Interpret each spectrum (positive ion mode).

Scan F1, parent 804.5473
146.9825(12) (C4H4O4P+), 147.9839(9), 184.0722(100) (C5H15NO4P+), 185.0783(13), 465.2310(6), 601.5319(15), 603.5341(11), 604.5001(6), 621.4634(6), 622.5085(11), 623.4922(9), 624.5067(6), 625.4828(5), 625.5273(26), 626.5062(5), 725.5394(15), 747.4946(7) (C43H72O8P+ loss of C3H7N), 749.5024(6), 753.5856(6), 780.5656(10), 795.3526(8), 800.7071(5), 801.6613(6), 802.1077(7), 802.5053(12), 802.5542(8)
What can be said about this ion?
Tentative composition C46H79NO8P+. It comes off at 48.8 min.

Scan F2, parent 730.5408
184.0744(100), 184.1162(7), 185.0712(11), 186.0857(11), 339.2740(10), 361.2813(6), 363.2857(4), 543.4932(4), 585.4876(5) (C38H65O4+), 665.5536(4), 685.4454(5), 686.4029(9), 686.4409(14), 726.5515(21), 727.5027(5), 727.5394(17), 730.5317(29) (C40H77NO8P+ precursor)
Annotation?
C40H77NO8P+; most likely C40H76NO8P as [M+H]+. No structure assigned. It comes off at 49.0 min.

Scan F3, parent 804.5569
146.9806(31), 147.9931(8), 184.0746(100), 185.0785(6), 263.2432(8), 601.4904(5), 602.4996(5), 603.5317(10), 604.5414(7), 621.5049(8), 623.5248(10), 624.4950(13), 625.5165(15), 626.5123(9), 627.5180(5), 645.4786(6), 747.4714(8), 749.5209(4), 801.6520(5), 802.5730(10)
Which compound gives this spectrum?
C46H79NO8P+; most likely C46H78NO8P as [M+H]+. No structure assigned. A better scan would help confirm this. It comes off at 49.1 min.

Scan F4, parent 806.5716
125.0027(6), 134.1781(4), 146.9815(24), 150.1232(7), 184.0720(100) (C5H15NO4P+), 185.0807(4) (C9H13O4+), 207.9935(5), 262.0421(9), 342.3252(4), 601.5133(6), 601.5741(4), 603.5283(9), 604.5421(6), 605.5099(5), 623.4877(6), 625.5062(10), 626.5109(8), 626.5612(6), 627.5252(6), 646.4697(4), 742.5403(6) (C41H77NO8P+ loss of C5H4), 747.4979(6) (C43H72O8P+ loss of C3H9N), 749.4897(5), 750.5528(6), 751.5485(5), 780.5269(8), 782.5771(4), 804.5524(5)
Annotation?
C46H81NO8P+; most likely C46H80NO8P as [M+H]+. No structure assigned. Likely class: Glycerophospholipids. It comes off at 49.1 min.

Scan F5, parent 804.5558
95.9564(7), 146.9853(23) (C4H4O4P+), 164.0042(6), 184.0737(100) (C5H15NO4P+), 185.0767(8), 497.3417(5) (C28H50O5P+), 601.5178(5), 603.5252(9), 619.4425(7), 623.5124(5), 625.5071(15), 625.5236(23), 626.5161(12), 747.4756(5), 748.4601(7), 749.5170(14) (C43H74O8P+ loss of C3H5N), 780.5459(6), 785.5921(5), 801.6506(9), 802.5581(9)
What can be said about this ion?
Tentatively the lipid PC 38:7 (C46H78NO8P, [M+H]+). A better scan would help confirm this. It comes off at 49.2 min.

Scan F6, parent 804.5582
125.0030(6), 132.0660(7) (C5H10NO3+), 146.9777(28), 163.1410(7), 164.0084(5), 184.0731(100) (C5H15NO4P+), 185.0770(8), 208.0050(6), 389.2892(5), 465.2418(11) (C25H38O6P+), 487.2262(8), 603.5264(8), 604.5295(5), 623.5033(6), 624.4749(7), 624.5131(6), 625.5016(13), 626.5203(7), 719.4643(9) (C41H68O8P+ loss of C5H11N), 749.4991(12), 780.5173(9), 781.5386(11), 782.5359(4), 783.5423(6), 801.6190(7), 802.5251(7), 802.5775(8), 804.5614(12) (C46H79NO8P+ precursor)
Best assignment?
C46H79NO8P+; most likely C46H78NO8P as [M+H]+. No structure assigned. Likely class: Glycerophospholipids. It comes off at 49.2 min.

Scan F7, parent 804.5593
101.0664(6), 124.9976(5), 146.9798(26), 184.0735(100) (C5H15NO4P+), 185.0795(5), 306.1946(6), 573.4910(6) (C37H65O4+), 603.5375(7) (C39H71O4+), 621.4974(5), 623.5036(13), 625.5078(16), 626.5179(5), 627.5107(6), 721.4556(4), 743.4473(4), 749.4985(9), 749.5189(15) (C43H74O8P+ loss of C3H5N), 750.5568(6), 780.5406(8), 781.5634(7), 800.6534(5), 801.6447(6), 802.5369(9)
Which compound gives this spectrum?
Tentatively the lipid PC 38:7 (C46H78NO8P, [M+H]+). A better scan would help confirm this. It comes off at 49.4 min.

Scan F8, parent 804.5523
146.9843(17) (C4H4O4P+), 184.0724(100) (C5H15NO4P+), 185.0758(9), 186.0762(3), 471.9609(6), 575.4673(4), 601.5187(4), 603.5381(8) (C39H71O4+), 623.5100(9), 625.5297(10), 626.5115(5), 639.5635(6), 723.4750(3), 745.4843(4) (C43H70O8P+ loss of C3H9N), 746.4828(3), 747.4630(6), 748.4713(3), 749.5164(6) (C43H74O8P+ loss of C3H5N), 780.5307(4), 780.5707(11), 781.5476(7), 782.5436(3), 783.2286(5), 801.6851(6), 802.5330(6), 802.5787(11), 802.6298(4), 804.5492(5) (C46H79NO8P+ precursor)
Annotation?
C46H79NO8P+; most likely C46H78NO8P as [M+H]+. No structure assigned. Likely class: Glycerophospholipids. It comes off at 49.5 min.

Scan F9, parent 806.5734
124.9994(4) (C2H6O4P+), 146.9823(27), 150.1299(5), 184.0744(100), 185.0780(6), 203.1486(3), 265.2521(2), 466.2358(3), 473.2834(3), 575.5211(3), 603.5444(9), 604.5562(3), 605.5555(4), 623.4996(4), 625.4976(7), 626.5298(3), 627.5314(2), 645.4767(2), 721.4815(3), 722.4657(3), 747.5115(3), 749.4907(5), 750.5149(3), 780.5386(5), 781.5497(3), 802.1325(3), 803.5404(3), 804.5435(3)
Best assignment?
Probably PC 38:6, C46H80NO8P, as [M+H]+. It comes off at 49.7 min.

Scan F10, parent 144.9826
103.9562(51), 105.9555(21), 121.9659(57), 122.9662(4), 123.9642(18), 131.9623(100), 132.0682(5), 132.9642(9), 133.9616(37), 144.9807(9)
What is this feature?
Reads as inorganic or metal-containing ion. It comes off at 49.7 min.

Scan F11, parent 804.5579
146.9817(21), 184.0725(100) (C5H15NO4P+), 185.0708(4), 413.2848(6), 624.4905(10), 625.5242(12), 645.4786(4), 747.4724(6), 749.5008(9), 751.4846(3), 776.5856(5), 777.5823(6), 780.5463(7), 781.5496(9), 801.5974(7), 802.5363(11), 802.6399(9), 804.5462(13) (C46H79NO8P+ precursor)
Identity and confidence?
Probably PC 38:7, C46H78NO8P, as [M+H]+. It comes off at 49.8 min.

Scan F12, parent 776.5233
93.0732(8), 123.1110(10), 146.9811(100), 163.0371(10), 164.0010(7), 184.0752(23), 263.2457(7), 306.2404(9), 467.3878(10), 516.3749(10), 575.4974(46), 576.5092(18), 593.4479(13), 597.4886(72), 598.4904(24), 658.5566(9), 721.4849(29) (C41H70O8P+ loss of C3H5N), 722.4950(9) (C44H69NO5P+ loss of 3 H2O), 723.5131(7), 758.5489(7), 772.5009(9), 772.5991(7), 773.5128(14), 774.5154(11), 774.5377(10), 774.5535(15), 774.6014(12), 776.5240(10) (C44H75NO8P+ precursor)
What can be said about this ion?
Tentative composition C44H75NO8P+. This spectrum alone may not be enough to confirm it. It comes off at 49.9 min.

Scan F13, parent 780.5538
123.1138(4), 146.9829(77), 147.9863(4), 151.1429(3), 164.9915(4) (C2H7NaO5P+), 175.1366(3), 184.0728(26), 185.0814(3), 207.9916(3), 239.2337(6), 263.2398(3) (C18H31O+), 319.2572(3), 465.2447(5), 466.2366(3), 524.3094(3), 575.5018(26), 576.5095(16), 577.5054(3), 597.4841(46), 597.5769(4), 598.4880(19), 599.4958(8), 625.4971(3), 721.4706(19) (C39H71NaO8P+ loss of C3H9N), 722.4818(9) (C38H70NNaO8P+ loss of C4H10), 776.5303(3), 778.5696(3), 780.5543(100) (C42H80NNaO8P+ precursor)
Which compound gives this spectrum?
C42H80NNaO8P+; most likely C42H80NO8P as [M+Na]+. No structure assigned. Likely class: Glycerophospholipids. It comes off at 50.0 min.

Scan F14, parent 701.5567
184.0728(100) (C5H15NO4P+), 185.0739(5), 495.4426(4), 524.9301(5), 701.5597(17) (C39H78N2O6P+ precursor)
Identity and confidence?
Probably SM 34:2;O2, C39H77N2O6P, as [M+H]+. It comes off at 50.0 min.

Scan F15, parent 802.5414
61.9876(10), 104.1066(16) (C5H14NO+), 125.0029(13), 133.0087(9), 135.1125(11), 184.0739(100), 413.2587(6), 576.4856(12), 597.4688(17), 597.5174(6), 625.5273(10), 758.5103(6) (C44H73NO7P+ loss of C2H4O), 760.5091(6), 780.5450(13), 780.5605(14), 783.5913(6), 799.6064(11), 800.1356(9), 800.6266(12)
Best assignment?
C46H77NO8P+; most likely C46H76NO8P as [M+H]+. No structure assigned. It comes off at 50.0 min.

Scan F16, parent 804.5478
146.9820(12), 184.0741(100), 185.0702(9), 185.0931(10) (C6H18O4P+), 186.0788(6), 301.7169(7), 517.7847(9), 575.4768(5), 576.5228(6), 598.4988(7), 603.5267(7), 623.4761(6), 625.5297(11), 626.5033(6), 721.4587(7), 747.4735(6), 749.5035(6), 780.5428(14), 781.5602(9), 801.5544(5), 802.5623(7)
Annotation?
Tentatively the lipid PC 38:7 (C46H78NO8P, [M+H]+). It comes off at 50.4 min.

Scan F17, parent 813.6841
145.8512(6), 146.9839(16) (C4H4O4P+), 150.0977(8), 150.1291(100) (C10H16N+), 151.1350(15), 184.0753(61), 185.0814(10), 186.0785(6), 349.2134(8), 350.1996(7), 626.5253(7) (C37H73NO4P+), 627.5446(7) (C38H76O4P+), 633.5282(14), 743.3851(6), 755.5128(7), 757.5236(12), 758.5126(5), 767.4843(5), 771.6128(7), 780.5753(7), 809.5928(13), 810.5150(7), 810.5994(25), 811.0234(8), 811.0376(8), 811.5184(12), 811.6229(23), 813.6736(21)
Best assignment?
Tentative composition C47H94N2O6P+. It comes off at 50.5 min.

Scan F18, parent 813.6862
146.9822(22), 150.1295(100) (C10H16N+), 151.1339(8), 184.0728(72) (C5H15NO4P+), 185.0729(7), 397.8846(8), 627.5178(6), 632.5235(5), 633.5096(10), 634.5280(5), 757.5330(9), 780.5264(7), 781.5937(9), 794.5093(5), 809.5972(8), 810.5497(16), 810.6292(13), 811.0273(12), 811.4834(6), 811.5313(9), 811.6011(18)
Which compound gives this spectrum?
C47H94N2O6P+; most likely C47H93N2O6P as [M+H]+. No structure assigned. It comes off at 50.7 min.

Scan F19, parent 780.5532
109.1004(8), 120.9664(6), 122.0970(7) (C8H12N+), 123.1231(5), 133.0998(4), 138.1451(6), 146.9828(81), 164.0130(5), 184.0730(19), 239.2301(4), 263.2364(9), 282.2981(6), 375.2183(7), 389.3001(5), 391.2839(4), 397.9396(5), 441.2277(8), 575.4990(9), 576.4789(8), 576.5184(4), 597.4727(28), 598.4833(19), 599.4789(6), 721.4875(15), 722.4875(12), 723.4868(4) (C39H73NaO8P+ loss of C3H7N), 769.1431(6), 780.5466(100) (C42H80NNaO8P+ precursor)
Annotation?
C42H80NNaO8P+; most likely C42H80NO8P as [M+Na]+. No structure assigned. Likely class: Glycerophospholipids. It comes off at 51.6 min.

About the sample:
Organism or sample type: Homo sapiens
Acquired on: maXis
Study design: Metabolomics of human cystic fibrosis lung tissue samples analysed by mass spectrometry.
Method: maXis instrument
Clinical group: cystic fibrosis
Material: lung tissue
Title: CysticFibrosis LungTissue
Tags: Cysticn Fibrosis, lung
